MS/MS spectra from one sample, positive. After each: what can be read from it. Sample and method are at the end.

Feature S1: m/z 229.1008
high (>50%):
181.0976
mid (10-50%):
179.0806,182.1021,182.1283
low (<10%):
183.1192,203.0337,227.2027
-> Precursor loses CH4S to 181.0976. Ranked ion formulas (unconfirmed): C10H17N2O2S+, score 0.10. RT 2.1 min.

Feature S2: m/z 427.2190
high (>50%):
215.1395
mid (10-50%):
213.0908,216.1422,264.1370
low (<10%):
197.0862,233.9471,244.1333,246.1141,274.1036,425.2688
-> Ion formula probably C19H31N4O7+. (p = 0.52). RT 2.4 min.
Peak formulas, by exact mass: 213.0908 C14H13O2+ | 215.1395 C10H19N2O3+ | 244.1333 C15H18NO2+ | 274.1036 C10H16N3O6+

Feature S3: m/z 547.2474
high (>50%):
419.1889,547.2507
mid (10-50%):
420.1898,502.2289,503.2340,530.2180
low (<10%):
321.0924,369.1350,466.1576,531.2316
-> Likely formula C23H36N6O8 ([M+Na]+, ion C23H36N6NaO8+). Class: Polypeptides. Another ion of the same compound would help confirm this. (p = 0.84). RT 2.7 min.
Peak formulas, by exact mass: 502.2289 C22H33N5NaO7+ loss of CH3NO | 531.2316 C23H34N5NaO8+• | 547.2507 C23H36N6NaO8+ (precursor)

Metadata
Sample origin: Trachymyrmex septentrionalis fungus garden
Instrument: maXis
This injection: extract: dichloromethane/methanol; material: fungus garden; method: C18 reversed phase, ESI, maXis Q-TOF
Data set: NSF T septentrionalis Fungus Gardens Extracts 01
